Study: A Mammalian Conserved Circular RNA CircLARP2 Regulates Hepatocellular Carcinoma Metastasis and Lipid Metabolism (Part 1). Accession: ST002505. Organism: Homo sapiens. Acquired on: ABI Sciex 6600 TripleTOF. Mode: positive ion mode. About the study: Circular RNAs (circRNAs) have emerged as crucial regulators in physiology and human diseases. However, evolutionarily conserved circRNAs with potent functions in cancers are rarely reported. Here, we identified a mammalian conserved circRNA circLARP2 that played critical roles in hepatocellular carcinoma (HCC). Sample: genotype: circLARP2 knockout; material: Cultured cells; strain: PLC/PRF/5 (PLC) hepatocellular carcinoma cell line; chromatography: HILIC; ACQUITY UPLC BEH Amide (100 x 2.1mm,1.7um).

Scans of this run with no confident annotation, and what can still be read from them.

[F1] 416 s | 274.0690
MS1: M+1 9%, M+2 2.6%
56.0497   67 [C3H6N+], 72.0783   6, 74.0578   6, 74.0638   6, 84.0480   23, 98.9827   23 [H4O4P+], 102.0539   100 [C4H8NO2+], 102.0979   6, 110.0699   6, 110.0788   12, 128.0281   6, 168.9751   6, 173.0213   6 [C3H10O6P+], 203.1318   6
ID: Best ion formula, uncertain: C7H17NO8P+. (p = 0.65).
Possible structures for C7H16NO8P [M+H]+ (probability): CC(OP(=O)(O)OCC(O)CO)C(N)C(=O)O (in silico) (17%); not listed (83%)

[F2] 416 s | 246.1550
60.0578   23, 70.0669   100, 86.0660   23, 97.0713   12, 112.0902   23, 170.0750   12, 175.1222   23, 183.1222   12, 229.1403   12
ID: Best ion formula, uncertain: C9H20N5O3+. The call may need more than this one scan. Much of the strong signal is not assigned to this ion.

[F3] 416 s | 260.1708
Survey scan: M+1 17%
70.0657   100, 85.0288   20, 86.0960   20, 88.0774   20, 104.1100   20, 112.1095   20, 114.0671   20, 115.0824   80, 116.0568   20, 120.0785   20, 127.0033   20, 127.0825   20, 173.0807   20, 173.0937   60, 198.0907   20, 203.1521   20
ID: By mass alone: 86.0960 C5H12N+, 70.0657 C4H8N+.

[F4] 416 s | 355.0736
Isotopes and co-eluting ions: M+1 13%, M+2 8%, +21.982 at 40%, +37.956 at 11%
55.0183   3, 58.0665   4, 59.0644   2, 76.0201   6 [C2H6NS+], 76.0409   5, 84.0443   5 [C4H6NO+], 85.0379   14, 92.0176   18 [C2H6NOS+], 97.0283   4, 99.0542   4, 100.0201   3, 105.9779   2, 107.9983   7, 112.0367   4, 113.0354   10 [C4H5N2O2+], 116.0174   3, 129.0607   2, 130.0540   33, 131.0463   53 [C4H7N2O3+], 131.9955   14, 136.0592   9 [C4H10NO4+], 143.0507   3, 144.0052   3, 145.0560   3, 160.0064   5 [C5H6NO3S+], 162.0230   10 [C5H8NO3S+], 177.0316   100 [C5H9N2O3S+], 179.0453   13 [C8H7N2O3+], 189.0182   4, 201.0366   3, 209.0101   7 [C6H9O6S+], 211.0201   4, 217.0083   3, 235.0230   33, 250.0980   7, 298.0497   3
ID: Likely Cys-Gly disulfide, NC(CSSCC(N)C(=O)NCC(=O)O)C(=O)NCC(=O)O or a close isomer (C10H18N4O6S2, [M+H]+). Likely class: Carboxylic acids and derivatives. (p = 0.73).
Possible structures for C10H18N4O6S2 [M+H]+ (probability): Cys-Gly disulfide, NC(CSSCC(N)C(=O)NCC(=O)O)C(=O)NCC(=O)O (73%); not listed (27%)

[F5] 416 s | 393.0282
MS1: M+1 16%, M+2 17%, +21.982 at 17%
84.0443   42 [C4H6NO+], 87.0570   28, 110.0259   14 [C2H8NO2S+], 126.0517   100, 127.0381   14, 138.0580   14 [C4H12NO2S+], 144.0643   14 [C6H10NO3+], 156.0197   14, 173.0031   14, 173.0456   14, 173.0604   42, 186.0700   28, 186.0777   14, 190.0764   28, 190.0958   28 [C10H12N3O+], 204.0765   14, 238.0725   28, 256.9985   14, 377.0768   14, 393.0250   14 [C10H18KN4O6S2+ (precursor)]
ID: [M+K]+ of C10H18N4O6S2; a weak lead is Cys-Gly disulfide, NC(CSSCC(N)C(=O)NCC(=O)O)C(=O)NCC(=O)O or something close to it. Likely class: Carboxylic acids and derivatives. Another ion of the same compound would help confirm this. (p = 0.68)

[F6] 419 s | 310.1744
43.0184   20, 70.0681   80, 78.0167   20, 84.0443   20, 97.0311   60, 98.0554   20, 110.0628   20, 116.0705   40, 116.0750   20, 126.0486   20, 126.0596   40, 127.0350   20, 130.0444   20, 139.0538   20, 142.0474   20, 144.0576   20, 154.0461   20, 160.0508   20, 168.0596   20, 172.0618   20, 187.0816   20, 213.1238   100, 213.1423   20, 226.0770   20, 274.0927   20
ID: Best ion formula, uncertain: C15H24N3O4+. The call may need more than this one scan. Much of the strong signal is not assigned to this ion. The spectrum may be mixed.

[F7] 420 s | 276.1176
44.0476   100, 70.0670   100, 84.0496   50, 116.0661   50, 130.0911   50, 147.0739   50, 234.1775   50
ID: Best ion formula, uncertain: C10H18N3O6+. This scan alone may not settle the call. Much of the strong signal is not assigned to this ion.

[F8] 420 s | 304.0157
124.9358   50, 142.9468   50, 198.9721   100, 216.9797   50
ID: Likely inorganic or metal-containing ion. (p = 0.80) The spectrum may be mixed.

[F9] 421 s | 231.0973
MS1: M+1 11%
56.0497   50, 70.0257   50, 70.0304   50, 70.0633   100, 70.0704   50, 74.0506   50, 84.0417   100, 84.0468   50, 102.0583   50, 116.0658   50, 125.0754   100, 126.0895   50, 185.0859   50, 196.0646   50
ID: Best ion formula, uncertain: C9H15N2O5+. This scan alone may not settle the call. Much of the strong signal is not assigned to this ion.

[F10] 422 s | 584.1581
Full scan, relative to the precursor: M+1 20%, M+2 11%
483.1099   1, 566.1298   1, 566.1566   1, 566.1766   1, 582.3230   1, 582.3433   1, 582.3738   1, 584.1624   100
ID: Best ion formula, uncertain: C20H35KNO16+. Another ion of the same compound would help confirm this.

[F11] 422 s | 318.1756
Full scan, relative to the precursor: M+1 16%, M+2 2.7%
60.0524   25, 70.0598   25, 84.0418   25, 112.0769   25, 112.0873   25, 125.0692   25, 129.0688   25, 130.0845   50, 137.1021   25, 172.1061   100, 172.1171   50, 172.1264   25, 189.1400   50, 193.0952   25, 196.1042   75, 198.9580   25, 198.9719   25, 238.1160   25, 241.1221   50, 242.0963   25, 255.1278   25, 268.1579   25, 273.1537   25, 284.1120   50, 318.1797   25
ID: Neutral losses: CH3NO to 273.1537, C6H10O4 to 172.1171. By mass alone: 112.0769 C6H10NO+.

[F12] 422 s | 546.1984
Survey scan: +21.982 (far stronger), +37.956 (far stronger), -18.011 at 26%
126.0518   25, 138.0432   25, 138.0531   50, 168.0633   25, 186.0739   50, 204.0766   100, 222.0866   50, 366.1147   25, 366.1550   50 [C18H24NO7+], 384.1362   25, 384.1555   25, 384.1748   25
ID: [M+H]+ of C20H35NO16; a weak lead is beta-Galp-(1->4)-Glcp-(1->3)-GalpNAc, CC(=O)NC1C(O)OC(CO)C(O)C1OC1OC(CO)C(OC2OC(CO)C(O)C(O)C2O)C(O)C1O or something close to it. Likely class: Organooxygen compounds. This scan alone may not settle the call. (p = 0.51)

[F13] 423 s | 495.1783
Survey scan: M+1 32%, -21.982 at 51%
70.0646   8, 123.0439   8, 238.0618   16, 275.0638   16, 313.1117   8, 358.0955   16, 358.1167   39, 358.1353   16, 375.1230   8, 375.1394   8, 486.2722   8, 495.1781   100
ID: By mass alone: 70.0646 C4H8N+.

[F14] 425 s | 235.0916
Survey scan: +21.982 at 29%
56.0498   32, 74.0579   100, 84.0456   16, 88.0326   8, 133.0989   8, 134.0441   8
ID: Best ion formula, uncertain: C8H15N2O6+. This scan alone may not settle the call.

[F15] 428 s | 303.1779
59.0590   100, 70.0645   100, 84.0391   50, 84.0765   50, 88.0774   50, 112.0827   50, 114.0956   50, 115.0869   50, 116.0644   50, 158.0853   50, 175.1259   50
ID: Best ion formula, uncertain: C11H23N6O4+. The call may need more than this one scan.

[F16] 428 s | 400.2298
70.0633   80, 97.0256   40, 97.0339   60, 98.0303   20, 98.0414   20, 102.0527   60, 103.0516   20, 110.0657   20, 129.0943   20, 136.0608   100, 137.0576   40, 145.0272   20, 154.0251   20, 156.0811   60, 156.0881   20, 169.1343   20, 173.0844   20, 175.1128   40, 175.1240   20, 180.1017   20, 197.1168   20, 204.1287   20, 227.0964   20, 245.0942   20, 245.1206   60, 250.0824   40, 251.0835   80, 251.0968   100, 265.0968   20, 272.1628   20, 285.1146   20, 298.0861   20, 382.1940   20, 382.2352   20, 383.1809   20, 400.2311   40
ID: By mass alone: 169.1343 C9H17N2O+, 156.0811 C11H10N+.
